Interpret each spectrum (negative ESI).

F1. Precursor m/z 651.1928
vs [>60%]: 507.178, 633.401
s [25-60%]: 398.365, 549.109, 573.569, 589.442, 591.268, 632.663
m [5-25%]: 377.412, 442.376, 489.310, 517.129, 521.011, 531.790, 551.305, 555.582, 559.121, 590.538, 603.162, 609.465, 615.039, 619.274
Ion formula probably C30H35O16-. A better scan would help confirm this. Much of the strong signal is not assigned to this ion. RT = 2532 s Collision energy 35.

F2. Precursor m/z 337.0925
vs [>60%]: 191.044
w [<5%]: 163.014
Ion formula probably C16H17O8-. A better scan would help confirm this. Much of the strong signal is not assigned to this ion. RT = 2534 s Collision energy 35.

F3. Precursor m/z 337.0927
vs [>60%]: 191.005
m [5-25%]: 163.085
Ion formula probably C16H17O8-. A better scan would help confirm this. Much of the strong signal is not assigned to this ion. RT = 2535 s Collision energy 35.

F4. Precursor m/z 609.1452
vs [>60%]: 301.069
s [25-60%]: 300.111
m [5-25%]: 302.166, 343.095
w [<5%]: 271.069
Ion formula probably C27H29O16-. A better scan would help confirm this. RT = 2536 s Collision energy 35.

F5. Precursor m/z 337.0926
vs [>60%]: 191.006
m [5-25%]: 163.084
The ion is C16H17O8-. A better scan would help confirm this. Much of the strong signal is not assigned to this ion. RT = 2537 s Collision energy 35.

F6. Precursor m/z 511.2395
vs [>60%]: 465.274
The ion is C22H39O13-. A better scan would help confirm this. Much of the strong signal is not assigned to this ion. RT = 2538 s Collision energy 35.

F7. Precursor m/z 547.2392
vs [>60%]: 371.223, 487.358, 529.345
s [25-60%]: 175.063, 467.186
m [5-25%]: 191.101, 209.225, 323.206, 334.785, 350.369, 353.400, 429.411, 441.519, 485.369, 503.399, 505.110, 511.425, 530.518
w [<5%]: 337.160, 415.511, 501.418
Ion formula probably C25H39O13-. A better scan would help confirm this. Much of the strong signal is not assigned to this ion. RT = 2546 s Collision energy 35.

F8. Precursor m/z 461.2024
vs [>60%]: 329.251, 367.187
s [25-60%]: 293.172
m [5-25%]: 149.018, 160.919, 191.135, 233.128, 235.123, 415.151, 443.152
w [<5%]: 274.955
Ion formula probably C21H33O11-. Another ion of the same compound would help confirm this. Much of the strong signal is not assigned to this ion. RT = 2546 s Collision energy 35.

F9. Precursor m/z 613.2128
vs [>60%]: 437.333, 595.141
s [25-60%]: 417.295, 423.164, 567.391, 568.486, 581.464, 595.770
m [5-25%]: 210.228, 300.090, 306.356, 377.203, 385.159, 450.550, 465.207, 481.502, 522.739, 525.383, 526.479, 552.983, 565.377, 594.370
Ion formula probably C28H37O15-. Much of the strong signal is not assigned to this ion. RT = 2550 s Collision energy 35.

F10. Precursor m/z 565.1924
vs [>60%]: 339.145 [C17H23O7-]
s [25-60%]: 327.224
m [5-25%]: 356.923
w [<5%]: 505.248, 547.498
[M+HCOO]- of C26H32O11; probably Dehydrodiconiferyl alcohol 4-O-beta-D-glucopyranoside, COc1cc(C2Oc3c(OC)cc(C=CCO)cc3C2CO)ccc1OC1OC(CO)C(O)C(O)C1O or a near isomer. A better scan would help confirm this. RT = 2566 s Collision energy 35.
Chance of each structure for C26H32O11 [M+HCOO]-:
Dehydrodiconiferyl alcohol 4-O-beta-D-glucopyranoside, COc1cc(C2Oc3c(OC)cc(C=CCO)cc3C2CO)ccc1OC1OC(CO)C(O)C(O)C1O 23%
COc1cc(CCCO)cc2c1OC(c1ccc3c(c1)OCO3)C2COC1OC(CO)C(O)C(O)C1O 9%
COc1cc(C2Oc3c(OC)cc(C=CCOC4OC(CO)C(O)C(O)C4O)cc3C2CO)ccc1O 3%
COc1cc(C2Oc3c(ccc(C=CCO)c3OC)C2COC2OC(CO)C(O)C(O)C2O)ccc1O 3%
not listed 62%

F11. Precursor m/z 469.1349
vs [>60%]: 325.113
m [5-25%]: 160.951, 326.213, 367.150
Ion formula probably C21H25O12-. A better scan would help confirm this. RT = 2579 s Collision energy 35.

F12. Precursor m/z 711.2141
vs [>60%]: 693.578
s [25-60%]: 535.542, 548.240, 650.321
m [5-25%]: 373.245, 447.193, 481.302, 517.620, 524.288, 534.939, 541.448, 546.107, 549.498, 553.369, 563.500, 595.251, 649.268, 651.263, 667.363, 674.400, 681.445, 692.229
Ion formula probably C32H39O18-. A better scan would help confirm this. Much of the strong signal is not assigned to this ion. RT = 2600 s Collision energy 35.

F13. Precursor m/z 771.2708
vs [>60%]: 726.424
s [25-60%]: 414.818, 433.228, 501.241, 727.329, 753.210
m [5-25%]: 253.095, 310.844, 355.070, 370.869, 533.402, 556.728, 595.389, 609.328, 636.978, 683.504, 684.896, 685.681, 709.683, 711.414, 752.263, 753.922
Ion formula probably C35H47O19-. A better scan would help confirm this. Much of the strong signal is not assigned to this ion. RT = 2603 s Collision energy 35.

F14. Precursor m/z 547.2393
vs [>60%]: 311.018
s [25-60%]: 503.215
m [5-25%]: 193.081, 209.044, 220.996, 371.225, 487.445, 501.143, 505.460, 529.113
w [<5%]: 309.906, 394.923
Ion formula probably C25H39O13-. A better scan would help confirm this. Much of the strong signal is not assigned to this ion. RT = 2608 s Collision energy 35.

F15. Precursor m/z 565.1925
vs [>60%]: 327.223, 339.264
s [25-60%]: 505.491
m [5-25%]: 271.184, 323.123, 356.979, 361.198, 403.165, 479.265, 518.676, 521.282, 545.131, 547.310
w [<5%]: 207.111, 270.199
Ion formula probably C27H33O13-. A better scan would help confirm this. Much of the strong signal is not assigned to this ion. RT = 2620 s Collision energy 35.

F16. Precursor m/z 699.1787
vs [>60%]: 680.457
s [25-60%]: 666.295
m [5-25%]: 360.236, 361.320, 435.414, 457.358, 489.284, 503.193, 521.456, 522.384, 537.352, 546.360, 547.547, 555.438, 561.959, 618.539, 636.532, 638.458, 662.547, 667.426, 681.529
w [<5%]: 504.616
Ion formula probably C30H35O19-. Much of the strong signal is not assigned to this ion. RT = 2623 s Collision energy 35.

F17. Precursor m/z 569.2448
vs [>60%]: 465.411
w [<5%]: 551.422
Ion formula probably C24H41O15-. Another ion of the same compound would help confirm this. Much of the strong signal is not assigned to this ion. RT = 2644 s Collision energy 35.

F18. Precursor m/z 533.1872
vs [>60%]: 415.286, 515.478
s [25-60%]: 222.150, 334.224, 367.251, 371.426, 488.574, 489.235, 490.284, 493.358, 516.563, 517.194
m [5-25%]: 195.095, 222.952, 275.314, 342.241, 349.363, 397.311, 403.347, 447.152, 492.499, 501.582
Ion formula probably C23H33O14-. Much of the strong signal is not assigned to this ion. RT = 2658 s Collision energy 35.

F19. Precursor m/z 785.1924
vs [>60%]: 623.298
The ion is C37H37O19-. A better scan would help confirm this. Much of the strong signal is not assigned to this ion. RT = 2660 s Collision energy 35.

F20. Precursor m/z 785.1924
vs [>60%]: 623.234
The ion is C37H37O19-. A better scan would help confirm this. Much of the strong signal is not assigned to this ion. RT = 2661 s Collision energy 35.

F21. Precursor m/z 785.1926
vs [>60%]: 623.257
The ion is C37H37O19-. A better scan would help confirm this. Much of the strong signal is not assigned to this ion. RT = 2663 s Collision energy 35.

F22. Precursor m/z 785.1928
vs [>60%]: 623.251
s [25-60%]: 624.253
The ion is C37H37O19-. A better scan would help confirm this. Much of the strong signal is not assigned to this ion. RT = 2666 s Collision energy 35.

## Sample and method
Listed for the study as a whole: Petroselinum crispum, blank sample
Acquired on: LTQ-FT (Thermo Fisher Scientific)
Sample metadata: tissue: shoot; treatment: cultivation shelf grown; organism: Petroselinum crispum; cultivar: Paramount
Dataset: LC-MS analysis of parsley
